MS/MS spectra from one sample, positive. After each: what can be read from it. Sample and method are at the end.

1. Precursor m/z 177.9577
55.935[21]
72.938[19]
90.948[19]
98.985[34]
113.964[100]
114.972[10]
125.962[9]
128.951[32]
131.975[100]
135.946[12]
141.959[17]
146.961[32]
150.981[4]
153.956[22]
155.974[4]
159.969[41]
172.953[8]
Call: Likely inorganic or metal-containing ion. Confidence 0.80. Observed at 6.0 min.

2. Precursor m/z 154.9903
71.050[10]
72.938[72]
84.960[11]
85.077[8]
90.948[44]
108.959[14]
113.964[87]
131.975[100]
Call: Likely inorganic or metal-containing ion. Confidence 0.80. Observed at 6.0 min.

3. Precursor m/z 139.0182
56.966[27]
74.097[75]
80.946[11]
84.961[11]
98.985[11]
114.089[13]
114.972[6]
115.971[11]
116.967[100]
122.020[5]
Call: Likely inorganic or metal-containing ion. Confidence 0.80. Observed at 6.0 min.

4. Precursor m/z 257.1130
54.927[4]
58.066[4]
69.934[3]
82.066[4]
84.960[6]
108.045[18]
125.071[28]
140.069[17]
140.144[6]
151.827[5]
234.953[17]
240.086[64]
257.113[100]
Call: Tentatively 1-(beta-Ribofuranosyl)-1,4-dihydronicotinamide, NC(=O)C1=CN(C2OC(CO)C(O)C2O)C=CC1 (C11H16N2O5, [M+H]+). Confidence 0.54. Observed at 6.0 min.
Annotated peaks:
257.113 precursor
240.086 C11H14NO5+ loss of NH3
125.071 C6H9N2O+
108.045 C6H6NO+
82.066 C5H8N+
58.066 C3H8N+
Candidates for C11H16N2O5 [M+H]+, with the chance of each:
1-(beta-Ribofuranosyl)-1,4-dihydronicotinamide, NC(=O)C1=CN(C2OC(CO)C(O)C2O)C=CC1: 0.54
NC(=O)C1=CN(C2(O)COC(CO)C2O)C=CC1: 0.03
other: 0.43

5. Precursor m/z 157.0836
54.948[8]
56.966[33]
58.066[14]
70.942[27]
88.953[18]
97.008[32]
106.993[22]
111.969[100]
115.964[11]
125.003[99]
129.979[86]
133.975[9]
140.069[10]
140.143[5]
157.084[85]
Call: Tentative composition C6H14NaO3+. This spectrum alone may not be enough to confirm it. Some main peaks are unassigned, so the spectrum may be mixed. Observed at 6.0 min.

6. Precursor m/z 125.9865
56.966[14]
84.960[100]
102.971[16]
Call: Likely calcium adduct ion: CaC3H4NO2+. Confidence 0.65. Observed at 6.0 min.

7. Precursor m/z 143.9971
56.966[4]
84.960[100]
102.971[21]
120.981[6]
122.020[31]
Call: Likely inorganic or metal-containing ion. Confidence 0.80. Observed at 6.0 min.

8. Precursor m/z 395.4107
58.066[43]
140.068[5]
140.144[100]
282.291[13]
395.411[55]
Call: Likely HALS: 61260-55-7, CC1(C)CC(NCCCCCCNC2CC(C)(C)NC(C)(C)C2)CC(C)(C)N1 (C24H50N4, [M+H]+). Likely class: Piperidines. Confidence 0.79. Observed at 6.0 min.
Annotated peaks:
395.411 precursor
282.291 C17H36N3+
140.144 C9H18N+ (*C1CC(C)(C)NC(C)(C)C1)
58.066 C3H8N+
Candidates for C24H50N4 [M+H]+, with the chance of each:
HALS: 61260-55-7, CC1(C)CC(NCCCCCCNC2CC(C)(C)NC(C)(C)C2)CC(C)(C)N1: 0.79
CC1NC(C)(C)CC(NCCCCCCNC2CC(C)(C)NC(C)C2C)C1C: 0.03
CCCCCC(N)N(C1CC(C)(C)NC(C)(C)C1)C1CC(C)(C)NC(C)(C)C1: 0.03
other: 0.15

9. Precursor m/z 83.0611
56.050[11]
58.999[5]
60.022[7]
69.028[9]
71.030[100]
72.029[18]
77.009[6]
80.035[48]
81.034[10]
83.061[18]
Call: Tentative composition C4H7N2+. Possibly formed in the source. Some main peaks are unassigned, so the spectrum may be mixed. Observed at 6.1 min.

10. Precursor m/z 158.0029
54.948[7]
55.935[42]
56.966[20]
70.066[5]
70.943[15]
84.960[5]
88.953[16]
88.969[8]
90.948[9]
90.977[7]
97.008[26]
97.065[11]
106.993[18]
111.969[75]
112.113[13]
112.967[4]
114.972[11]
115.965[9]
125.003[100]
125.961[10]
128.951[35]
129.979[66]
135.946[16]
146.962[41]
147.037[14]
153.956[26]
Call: Likely inorganic or metal-containing ion. Confidence 0.80. Observed at 6.1 min.

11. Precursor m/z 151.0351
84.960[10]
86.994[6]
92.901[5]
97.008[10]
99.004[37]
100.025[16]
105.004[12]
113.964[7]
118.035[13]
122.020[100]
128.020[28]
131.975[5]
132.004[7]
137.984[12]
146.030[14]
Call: Likely magnesium adduct ion: MgC5H7N2O2+. Confidence 0.52. Observed at 6.1 min.

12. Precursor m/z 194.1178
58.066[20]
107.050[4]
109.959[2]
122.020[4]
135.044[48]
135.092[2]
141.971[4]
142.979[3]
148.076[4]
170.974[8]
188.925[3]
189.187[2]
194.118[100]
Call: Tentative composition C11H16NO2+. This spectrum alone may not be enough to confirm it. Confidence 0.65. Observed at 6.1 min.
Annotated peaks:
194.118 precursor
148.076 C9H10NO+ loss of C2H6O
135.044 C8H7O2+ loss of C3H9N
107.050 C7H7O+ loss of C4H9NO
58.066 C3H8N+

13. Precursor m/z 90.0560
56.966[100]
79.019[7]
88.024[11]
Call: Tentative composition C3H8NO2+. Some main peaks are unassigned, so the spectrum may be mixed. Observed at 6.1 min.

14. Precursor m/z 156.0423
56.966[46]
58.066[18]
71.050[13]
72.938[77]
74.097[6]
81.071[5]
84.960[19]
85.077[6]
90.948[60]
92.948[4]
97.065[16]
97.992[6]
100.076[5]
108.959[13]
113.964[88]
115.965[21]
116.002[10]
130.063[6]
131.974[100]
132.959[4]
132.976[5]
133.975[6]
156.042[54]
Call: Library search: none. No confident formula. Precursor loses H3PO4 to 58.066. By mass alone: 58.066 C3H8N+. Observed at 6.1 min.

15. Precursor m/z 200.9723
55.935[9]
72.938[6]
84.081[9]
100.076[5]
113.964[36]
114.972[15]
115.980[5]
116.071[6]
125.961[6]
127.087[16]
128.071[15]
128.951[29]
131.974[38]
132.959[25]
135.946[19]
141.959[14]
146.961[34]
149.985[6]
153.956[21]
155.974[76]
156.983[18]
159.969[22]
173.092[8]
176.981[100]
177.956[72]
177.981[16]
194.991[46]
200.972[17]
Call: Likely inorganic or metal-containing ion. Confidence 0.80. Observed at 6.1 min.

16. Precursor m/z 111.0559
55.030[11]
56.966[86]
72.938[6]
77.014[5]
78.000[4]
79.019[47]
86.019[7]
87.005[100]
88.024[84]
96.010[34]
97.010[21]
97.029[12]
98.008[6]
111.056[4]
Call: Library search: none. No confident formula. By mass alone: 79.019 C5H3O+, 55.030 C2H3N2+. Observed at 6.1 min.

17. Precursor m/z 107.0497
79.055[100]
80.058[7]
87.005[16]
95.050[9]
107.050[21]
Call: Tentative composition C7H7O+. Possibly formed in the source. Confidence 0.88. Observed at 6.1 min.
Annotated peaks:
107.050 precursor
79.055 C6H7+ loss of CO

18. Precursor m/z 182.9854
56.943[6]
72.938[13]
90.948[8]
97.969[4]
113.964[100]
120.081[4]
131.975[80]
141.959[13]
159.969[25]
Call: Likely inorganic or metal-containing ion. Confidence 0.80. Observed at 6.1 min.

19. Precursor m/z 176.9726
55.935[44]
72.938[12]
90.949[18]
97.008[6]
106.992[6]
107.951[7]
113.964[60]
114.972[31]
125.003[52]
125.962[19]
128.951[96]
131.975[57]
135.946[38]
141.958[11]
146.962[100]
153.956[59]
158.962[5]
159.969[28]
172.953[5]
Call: Likely inorganic or metal-containing ion. Confidence 0.80. Observed at 6.1 min.

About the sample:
Sample origin: Equus caballus
Material: blood plasma
Method: dd-MS2 acquisition
Health: equine metabolic syndrome (EMS treated group)
Dataset: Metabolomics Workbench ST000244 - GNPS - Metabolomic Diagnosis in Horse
